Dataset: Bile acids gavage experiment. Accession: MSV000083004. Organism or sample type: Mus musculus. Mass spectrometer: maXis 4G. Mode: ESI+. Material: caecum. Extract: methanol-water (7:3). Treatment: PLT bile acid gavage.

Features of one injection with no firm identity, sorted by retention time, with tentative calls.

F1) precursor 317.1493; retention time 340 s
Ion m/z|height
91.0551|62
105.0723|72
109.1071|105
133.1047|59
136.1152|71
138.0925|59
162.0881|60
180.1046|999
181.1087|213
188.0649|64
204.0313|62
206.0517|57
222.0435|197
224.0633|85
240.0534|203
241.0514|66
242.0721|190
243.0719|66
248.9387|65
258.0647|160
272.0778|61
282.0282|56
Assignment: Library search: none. No formula scored well. Fragments with one fitting formula: 138.0925 C8H12NO+, 91.0551 C7H7+.

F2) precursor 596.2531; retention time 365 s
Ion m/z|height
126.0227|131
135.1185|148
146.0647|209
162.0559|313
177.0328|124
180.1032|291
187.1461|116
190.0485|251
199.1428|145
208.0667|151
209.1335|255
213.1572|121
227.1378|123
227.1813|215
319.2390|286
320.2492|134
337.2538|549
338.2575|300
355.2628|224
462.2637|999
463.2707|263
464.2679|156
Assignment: Ion formula probably C26H46NO10S2+.
Candidates for C26H45NO10S2 [M+H]+, with the chance of each: 3-Sulfocholyltaurine, CC(CCC(=O)NCCS(=O)(=O)O)C1CCC2C3C(O)CC4CC(OS(=O)(=O)O)CCC4(C)C3CC(O)C12C: 0.13 | CC(CCC(=O)NCCS(=O)(=O)O)C1C(O)CC2C3C(O)CC4CC(OS(=O)(=O)O)CCC4(C)C3CCC21C (in silico): 0.08 | something else: 0.79
Peak formulas, by exact mass: 355.2628 C24H35O2+ | 337.2538 C24H33O+ | 320.2492 C24H32+• | 209.1335 C16H17+ | 180.1032 C10H14NO2+ | 162.0559 C9H8NO2+ | 146.0647 C6H12NOS+ | 126.0227 C2H8NO3S+

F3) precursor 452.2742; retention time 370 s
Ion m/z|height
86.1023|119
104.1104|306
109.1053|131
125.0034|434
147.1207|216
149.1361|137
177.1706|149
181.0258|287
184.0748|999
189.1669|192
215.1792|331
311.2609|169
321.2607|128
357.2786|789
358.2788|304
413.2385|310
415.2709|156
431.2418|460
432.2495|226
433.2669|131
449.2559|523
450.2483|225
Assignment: Ion formula probably C21H43NO7P+.

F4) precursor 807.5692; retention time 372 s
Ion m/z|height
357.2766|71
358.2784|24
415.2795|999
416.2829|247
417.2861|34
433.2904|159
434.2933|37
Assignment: The ion is C48H80NaO8+. This scan alone may not settle the call.

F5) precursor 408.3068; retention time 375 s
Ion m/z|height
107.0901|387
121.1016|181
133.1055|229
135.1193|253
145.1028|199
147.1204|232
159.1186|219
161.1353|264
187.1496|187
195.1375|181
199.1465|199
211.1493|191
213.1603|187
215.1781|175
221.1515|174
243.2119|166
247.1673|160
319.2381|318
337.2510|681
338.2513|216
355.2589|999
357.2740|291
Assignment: The ion is C24H42NO4+. Much of the strong signal is not assigned to this ion.

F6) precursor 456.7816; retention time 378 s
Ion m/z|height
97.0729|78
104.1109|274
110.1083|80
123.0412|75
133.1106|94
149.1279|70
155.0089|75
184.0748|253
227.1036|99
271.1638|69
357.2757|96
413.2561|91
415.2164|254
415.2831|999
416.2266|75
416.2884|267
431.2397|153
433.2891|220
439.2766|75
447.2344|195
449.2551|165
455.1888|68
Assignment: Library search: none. No formula scored well.

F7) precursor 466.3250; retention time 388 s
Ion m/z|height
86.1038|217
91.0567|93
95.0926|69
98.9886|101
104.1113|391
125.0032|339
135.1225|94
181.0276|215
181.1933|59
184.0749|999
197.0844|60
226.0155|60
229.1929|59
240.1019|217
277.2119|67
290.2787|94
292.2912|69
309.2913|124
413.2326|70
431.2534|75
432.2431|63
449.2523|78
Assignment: The ion is C23H49NO6P+.

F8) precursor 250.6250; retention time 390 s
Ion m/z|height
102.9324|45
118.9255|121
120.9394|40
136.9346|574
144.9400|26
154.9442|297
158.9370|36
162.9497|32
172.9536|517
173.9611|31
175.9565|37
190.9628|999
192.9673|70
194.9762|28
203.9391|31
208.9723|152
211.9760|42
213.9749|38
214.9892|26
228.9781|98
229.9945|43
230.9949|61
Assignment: Reads as inorganic or metal-containing ion.

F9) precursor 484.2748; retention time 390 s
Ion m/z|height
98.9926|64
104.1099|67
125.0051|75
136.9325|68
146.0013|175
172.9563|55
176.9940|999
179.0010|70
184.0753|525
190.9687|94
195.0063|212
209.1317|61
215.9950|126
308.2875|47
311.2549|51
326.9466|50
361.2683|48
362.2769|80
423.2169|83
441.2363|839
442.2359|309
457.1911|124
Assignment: The ion is C23H44NNaO6P+. This scan alone may not settle the call.

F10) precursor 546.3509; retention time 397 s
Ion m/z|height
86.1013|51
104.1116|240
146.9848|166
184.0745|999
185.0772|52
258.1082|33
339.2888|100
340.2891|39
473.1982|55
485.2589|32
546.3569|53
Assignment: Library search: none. Ranked ion formulas (unconfirmed): C26H54NNaO7P+, score 0.18.

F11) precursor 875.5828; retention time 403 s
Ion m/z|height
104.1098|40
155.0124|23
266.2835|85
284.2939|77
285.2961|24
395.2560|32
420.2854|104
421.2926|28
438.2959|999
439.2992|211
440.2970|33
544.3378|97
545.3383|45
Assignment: Ion formula probably C42H89N2O12P2+. Another ion of the same compound would help confirm this.

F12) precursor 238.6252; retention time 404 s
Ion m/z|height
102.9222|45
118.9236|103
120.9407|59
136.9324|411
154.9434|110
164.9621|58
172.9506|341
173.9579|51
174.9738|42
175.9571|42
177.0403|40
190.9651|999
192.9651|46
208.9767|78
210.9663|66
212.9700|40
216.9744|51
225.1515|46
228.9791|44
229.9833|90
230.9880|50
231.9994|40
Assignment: Reads as inorganic or metal-containing ion.

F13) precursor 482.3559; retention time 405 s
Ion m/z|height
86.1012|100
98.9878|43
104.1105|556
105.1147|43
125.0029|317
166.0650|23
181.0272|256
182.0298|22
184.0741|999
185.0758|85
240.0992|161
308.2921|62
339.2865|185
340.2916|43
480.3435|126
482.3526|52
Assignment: Probably LPC O-16:0, C24H52NO6P, as [M+H]+.
Peak formulas, by exact mass: 240.0992 C8H19NO5P+ | 184.0741 C5H15NO4P+ | 181.0272 C5H10O5P+

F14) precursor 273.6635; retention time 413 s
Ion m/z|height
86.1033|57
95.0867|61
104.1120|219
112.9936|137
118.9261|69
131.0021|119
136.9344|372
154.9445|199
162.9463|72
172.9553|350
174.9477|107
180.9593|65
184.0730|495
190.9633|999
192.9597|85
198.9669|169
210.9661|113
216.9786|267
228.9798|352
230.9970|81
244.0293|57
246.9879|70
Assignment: Reads as inorganic or metal-containing ion.

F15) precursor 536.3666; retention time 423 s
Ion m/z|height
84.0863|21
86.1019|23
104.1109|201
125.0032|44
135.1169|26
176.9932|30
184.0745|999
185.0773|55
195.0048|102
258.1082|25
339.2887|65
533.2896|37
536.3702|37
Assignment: Tentatively the lipid LPC 19:1 (C27H54NO7P, [M+H]+). This scan alone may not settle the call.
Peak formulas, by exact mass: 536.3702 C27H55NO7P+ precursor | 339.2887 C21H39O3+ | 184.0745 C5H15NO4P+

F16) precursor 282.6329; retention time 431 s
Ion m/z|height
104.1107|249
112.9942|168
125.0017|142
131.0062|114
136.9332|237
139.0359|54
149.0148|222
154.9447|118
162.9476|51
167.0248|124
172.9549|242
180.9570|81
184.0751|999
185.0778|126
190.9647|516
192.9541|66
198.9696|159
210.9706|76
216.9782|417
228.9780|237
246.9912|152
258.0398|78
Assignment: Reads as inorganic or metal-containing ion. This scan alone may not settle the call.

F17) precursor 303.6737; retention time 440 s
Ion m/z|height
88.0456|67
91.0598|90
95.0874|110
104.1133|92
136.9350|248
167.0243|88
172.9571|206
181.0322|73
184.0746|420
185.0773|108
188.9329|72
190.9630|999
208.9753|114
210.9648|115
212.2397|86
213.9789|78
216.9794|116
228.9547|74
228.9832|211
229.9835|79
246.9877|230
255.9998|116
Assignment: Reads as inorganic or metal-containing ion. This scan alone may not settle the call.

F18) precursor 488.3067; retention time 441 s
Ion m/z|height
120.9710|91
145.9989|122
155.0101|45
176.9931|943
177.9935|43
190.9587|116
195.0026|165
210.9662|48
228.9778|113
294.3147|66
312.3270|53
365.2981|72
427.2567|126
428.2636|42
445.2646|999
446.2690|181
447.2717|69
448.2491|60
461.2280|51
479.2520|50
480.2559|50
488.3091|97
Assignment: The ion is C23H48NNaO6P+.

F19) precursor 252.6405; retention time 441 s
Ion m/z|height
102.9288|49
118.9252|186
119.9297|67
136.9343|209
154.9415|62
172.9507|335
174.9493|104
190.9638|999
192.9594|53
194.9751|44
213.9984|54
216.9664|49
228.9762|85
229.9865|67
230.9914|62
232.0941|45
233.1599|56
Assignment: Reads as inorganic or metal-containing ion.

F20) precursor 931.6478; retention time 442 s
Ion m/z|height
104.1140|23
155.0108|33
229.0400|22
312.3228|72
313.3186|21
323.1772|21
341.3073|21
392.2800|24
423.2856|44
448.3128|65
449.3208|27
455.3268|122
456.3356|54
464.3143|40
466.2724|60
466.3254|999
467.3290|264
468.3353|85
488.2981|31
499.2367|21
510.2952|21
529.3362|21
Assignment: Ion formula probably C46H97N2O12P2+. This scan alone may not settle the call.
Peak formulas, by exact mass: 423.2856 C23H39N2O5+

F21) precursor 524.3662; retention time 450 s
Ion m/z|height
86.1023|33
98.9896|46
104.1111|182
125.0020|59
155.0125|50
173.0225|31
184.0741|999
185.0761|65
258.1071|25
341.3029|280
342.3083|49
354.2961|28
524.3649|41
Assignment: The ion is C26H55NO7P+. This scan alone may not settle the call.
Peak formulas, by exact mass: 184.0741 C5H15NO4P+

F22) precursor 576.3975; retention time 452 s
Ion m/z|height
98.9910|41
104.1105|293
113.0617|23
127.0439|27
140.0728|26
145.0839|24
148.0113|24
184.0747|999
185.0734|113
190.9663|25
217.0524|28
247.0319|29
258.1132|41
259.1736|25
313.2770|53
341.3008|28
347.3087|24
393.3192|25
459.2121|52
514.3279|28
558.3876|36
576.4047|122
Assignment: Probably LPC 22:2, C30H58NO7P, as [M+H]+. This scan alone may not settle the call.
Peak formulas, by exact mass: 576.4047 C30H59NO7P+ precursor | 258.1132 C15H16NO3+ | 184.0747 C5H15NO4P+
